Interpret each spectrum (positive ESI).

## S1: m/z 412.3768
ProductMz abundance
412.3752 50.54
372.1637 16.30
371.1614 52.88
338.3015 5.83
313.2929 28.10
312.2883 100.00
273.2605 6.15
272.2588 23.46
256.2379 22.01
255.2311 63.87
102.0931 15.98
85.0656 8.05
Likely formula C25H49NO3 ([M+H]+, ion C25H50NO3+). Likely class: Fatty Acyls. Retention time: 397 s.
Peak assignments: 412.3752 precursor; 312.2883 C19H38NO2+; 272.2588 C16H34NO2+; 255.2311 C16H31O2+; 102.0931 C5H12NO+; 85.0656 C5H9O+
Ranked candidates for C25H49NO3 [M+H]+: 20% CCCCCCCCCCCCCC(=O)OCCN1C(C)(C)CC(O)CC1(C)C (in silico); 80% something else

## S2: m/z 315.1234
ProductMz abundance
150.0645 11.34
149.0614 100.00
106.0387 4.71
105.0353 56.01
Likely Diethylene glycol dibenzoate, O=C(OCCOCCOC(=O)c1ccccc1)c1ccccc1 or a close isomer (C18H18O5, [M+H]+). Retention time: 360 s.
Peak assignments: 149.0614 C9H9O2+; 105.0353 C7H5O+
Ranked candidates for C18H18O5 [M+H]+: 42% Diethylene glycol dibenzoate, O=C(OCCOCCOC(=O)c1ccccc1)c1ccccc1; 58% something else

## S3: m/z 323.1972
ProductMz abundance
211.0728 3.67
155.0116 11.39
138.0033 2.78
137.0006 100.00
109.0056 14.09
Likely butyl 3-dibutoxyphosphorylpropanoate, CCCCOC(=O)CCP(=O)(OCCCC)OCCCC (C15H31O5P, [M+H]+). Likely class: Organic phosphonic acids and derivatives. Retention time: 386 s.
Peak assignments: 137.0006 C3H6O4P+; 109.0056 C2H6O3P+
Ranked candidates for C15H31O5P [M+H]+: 72% butyl 3-dibutoxyphosphorylpropanoate, CCCCOC(=O)CCP(=O)(OCCCC)OCCCC; 28% something else

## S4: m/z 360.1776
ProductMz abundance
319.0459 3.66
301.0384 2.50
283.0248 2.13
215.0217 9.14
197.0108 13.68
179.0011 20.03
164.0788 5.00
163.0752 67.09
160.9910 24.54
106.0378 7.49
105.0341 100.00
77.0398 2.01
Tentatively Di(propylene glycol) dibenzoate, CC(COCC(C)OC(=O)c1ccccc1)OC(=O)c1ccccc1 (C20H22O5, [M+NH4]+). Likely class: Benzene and substituted derivatives. Retention time: 407 s.
Peak assignments: 163.0752 C10H11O2+; 105.0341 C7H5O+
Ranked candidates for C20H22O5 [M+NH4]+: 60% Di(propylene glycol) dibenzoate, CC(COCC(C)OC(=O)c1ccccc1)OC(=O)c1ccccc1; 14% 2-(2-benzoyloxypropoxy)propyl benzoate, CC(COC(=O)c1ccccc1)OCC(C)OC(=O)c1ccccc1; 6% 2-(1-benzoyloxypropan-2-yloxy)propyl benzoate, CC(COC(=O)c1ccccc1)OC(C)COC(=O)c1ccccc1; 4% 3-(3-benzoyloxypropoxy)propyl benzoate, O=C(OCCCOCCCOC(=O)c1ccccc1)c1ccccc1; 16% something else

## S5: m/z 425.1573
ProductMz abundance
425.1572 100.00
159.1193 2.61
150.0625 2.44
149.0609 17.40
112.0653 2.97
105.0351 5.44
Tentatively 2-[2-[2-(2-benzoyloxyethoxy)ethoxy]ethoxy]ethyl benzoate, O=C(OCCOCCOCCOCCOC(=O)c1ccccc1)c1ccccc1 (C22H26O7, [M+Na]+). Likely class: Benzene and substituted derivatives. Retention time: 361 s.
Peak assignments: 425.1572 precursor; 149.0609 C9H9O2+; 105.0351 C7H5O+
Ranked candidates for C22H26O7 [M+Na]+: 54% 2-[2-[2-(2-benzoyloxyethoxy)ethoxy]ethoxy]ethyl benzoate, O=C(OCCOCCOCCOCCOC(=O)c1ccccc1)c1ccccc1; 46% something else

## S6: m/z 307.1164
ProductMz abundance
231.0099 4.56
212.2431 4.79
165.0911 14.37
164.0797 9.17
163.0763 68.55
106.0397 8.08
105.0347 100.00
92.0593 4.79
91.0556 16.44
Tentative formulas, best first: C14H20NaO6+ 0.11. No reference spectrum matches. Retention time: 386 s.

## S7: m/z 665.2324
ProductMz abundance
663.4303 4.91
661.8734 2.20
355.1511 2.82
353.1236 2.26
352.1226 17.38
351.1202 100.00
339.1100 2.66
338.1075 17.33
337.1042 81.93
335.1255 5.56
Tentative formulas, best first: C28H41O18+ 0.23. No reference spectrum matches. Retention time: 381 s.

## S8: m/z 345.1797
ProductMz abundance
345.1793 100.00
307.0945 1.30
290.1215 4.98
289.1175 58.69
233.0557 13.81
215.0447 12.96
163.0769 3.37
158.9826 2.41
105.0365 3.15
Likely formula C15H31O5P ([M+Na]+, ion C15H31NaO5P+). Retention time: 385 s.
Peak assignments: 345.1793 precursor; 289.1175 C11H23NaO5P+ loss of C4H8; 233.0557 C7H15NaO5P+; 215.0447 C7H13NaO4P+; 163.0769 C10H11O2+
Ranked candidates for C15H31O5P [M+Na]+: 46% butyl 3-dibutoxyphosphorylpropanoate, CCCCOC(=O)CCP(=O)(OCCCC)OCCCC; 7% butyl 2-dibutoxyphosphorylpropanoate, CCCCOC(=O)C(C)P(=O)(OCCCC)OCCCC; 47% something else

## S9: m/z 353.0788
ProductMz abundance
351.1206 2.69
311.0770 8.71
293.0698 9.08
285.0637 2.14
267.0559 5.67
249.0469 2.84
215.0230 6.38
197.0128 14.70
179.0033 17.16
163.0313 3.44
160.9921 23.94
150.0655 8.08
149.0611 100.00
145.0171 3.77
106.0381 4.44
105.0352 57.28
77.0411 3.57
Likely Diethylene glycol dibenzoate, O=C(OCCOCCOC(=O)c1ccccc1)c1ccccc1 (C18H18O5, [M+K]+). Likely class: Benzene and substituted derivatives. Retention time: 362 s.
Peak assignments: 149.0611 C9H9O2+ (piece *CCOC(=O)c1ccccc1); 105.0352 C7H5O+ benzoyl
Ranked candidates for C18H18O5 [M+K]+: 87% Diethylene glycol dibenzoate, O=C(OCCOCCOC(=O)c1ccccc1)c1ccccc1; 13% something else

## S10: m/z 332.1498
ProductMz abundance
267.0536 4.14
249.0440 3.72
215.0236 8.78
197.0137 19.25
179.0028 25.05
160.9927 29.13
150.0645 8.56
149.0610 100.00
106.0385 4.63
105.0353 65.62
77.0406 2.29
Likely Diethylene glycol dibenzoate, O=C(OCCOCCOC(=O)c1ccccc1)c1ccccc1 (C18H18O5, [M+NH4]+). Likely class: Benzene and substituted derivatives. Retention time: 361 s.
Peak assignments: 149.0610 C9H9O2+ (piece *CCOC(=O)c1ccccc1); 105.0353 C7H5O+ benzoyl
Ranked candidates for C18H18O5 [M+NH4]+: 88% Diethylene glycol dibenzoate, O=C(OCCOCCOC(=O)c1ccccc1)c1ccccc1; 12% something else

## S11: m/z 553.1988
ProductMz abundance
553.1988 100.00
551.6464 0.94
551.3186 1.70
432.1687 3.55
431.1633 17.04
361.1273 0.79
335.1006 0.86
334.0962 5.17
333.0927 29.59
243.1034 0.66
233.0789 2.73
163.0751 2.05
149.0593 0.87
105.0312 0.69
Ion formula probably C28H34NaO10+. This scan alone may not settle the call. Retention time: 406 s.
Peak assignments: 553.1988 precursor; 431.1633 C21H28NaO8+; 333.0927 C15H18NaO7+

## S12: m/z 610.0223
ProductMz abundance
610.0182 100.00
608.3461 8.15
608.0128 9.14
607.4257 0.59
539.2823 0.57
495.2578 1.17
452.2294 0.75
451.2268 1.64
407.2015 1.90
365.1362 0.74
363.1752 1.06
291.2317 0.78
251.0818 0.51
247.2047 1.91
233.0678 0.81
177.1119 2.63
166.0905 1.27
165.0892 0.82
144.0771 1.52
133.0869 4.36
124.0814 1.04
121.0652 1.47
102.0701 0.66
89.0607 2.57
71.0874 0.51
Small ions: 89.0607 C4H9O2+, 71.0874 C5H11+. Often a marker: 89.0607 (polyethylene glycol unit); isomers are possible. No confident formula. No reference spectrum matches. Retention time: 409 s.

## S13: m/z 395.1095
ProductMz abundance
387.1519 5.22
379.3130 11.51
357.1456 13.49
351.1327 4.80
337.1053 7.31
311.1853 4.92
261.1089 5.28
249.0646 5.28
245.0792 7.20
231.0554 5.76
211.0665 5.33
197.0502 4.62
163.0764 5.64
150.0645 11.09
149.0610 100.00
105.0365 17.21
Ion formula probably C20H20NaO7+. Retention time: 376 s.
Peak assignments: 163.0764 C10H11O2+; 149.0610 C9H9O2+
Ranked candidates for C20H20O7 [M+Na]+: 15% O=C(COCCOC(=O)c1ccccc1)OCCOC(=O)c1ccccc1 (in silico); 85% something else

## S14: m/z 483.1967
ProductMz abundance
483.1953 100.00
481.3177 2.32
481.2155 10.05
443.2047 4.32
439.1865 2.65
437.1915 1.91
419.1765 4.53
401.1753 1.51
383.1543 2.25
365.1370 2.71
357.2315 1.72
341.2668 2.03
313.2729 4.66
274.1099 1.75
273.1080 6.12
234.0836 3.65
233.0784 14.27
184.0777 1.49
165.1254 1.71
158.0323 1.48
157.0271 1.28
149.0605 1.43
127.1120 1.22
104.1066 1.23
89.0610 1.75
Losses from the precursor: CH2O2 to 437.1915, CH2O2 + H2O to 419.1765. Small ions: 104.1066 C5H14NO+, 89.0610 C4H9O2+. No confident formula. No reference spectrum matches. Retention time: 397 s.

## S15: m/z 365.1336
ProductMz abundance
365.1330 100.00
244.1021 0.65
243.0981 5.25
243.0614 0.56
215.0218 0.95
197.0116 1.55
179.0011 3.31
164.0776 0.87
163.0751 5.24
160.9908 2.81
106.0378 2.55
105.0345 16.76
Tentatively Di(propylene glycol) dibenzoate, CC(COCC(C)OC(=O)c1ccccc1)OC(=O)c1ccccc1 (C20H22O5, [M+Na]+). Likely class: Benzene and substituted derivatives. Retention time: 403 s.
Peak assignments: 365.1330 precursor; 243.0981 C13H16NaO3+; 105.0345 C7H5O+
Ranked candidates for C20H22O5 [M+Na]+: 55% Di(propylene glycol) dibenzoate, CC(COCC(C)OC(=O)c1ccccc1)OC(=O)c1ccccc1; 16% 2-(2-benzoyloxypropoxy)propyl benzoate, CC(COC(=O)c1ccccc1)OCC(C)OC(=O)c1ccccc1; 7% 2-(1-benzoyloxypropan-2-yloxy)propyl benzoate, CC(COC(=O)c1ccccc1)OC(C)COC(=O)c1ccccc1; 22% something else

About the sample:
Sample origin: Homo sapiens
Mass spectrometer: maXis
Study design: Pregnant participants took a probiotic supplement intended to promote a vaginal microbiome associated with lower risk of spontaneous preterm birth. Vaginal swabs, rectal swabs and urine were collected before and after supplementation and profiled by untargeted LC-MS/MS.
Clinical group: pregnant
Method: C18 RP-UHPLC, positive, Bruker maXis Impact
Treatment: after probiotic supplement
Material: rectal swab
Study: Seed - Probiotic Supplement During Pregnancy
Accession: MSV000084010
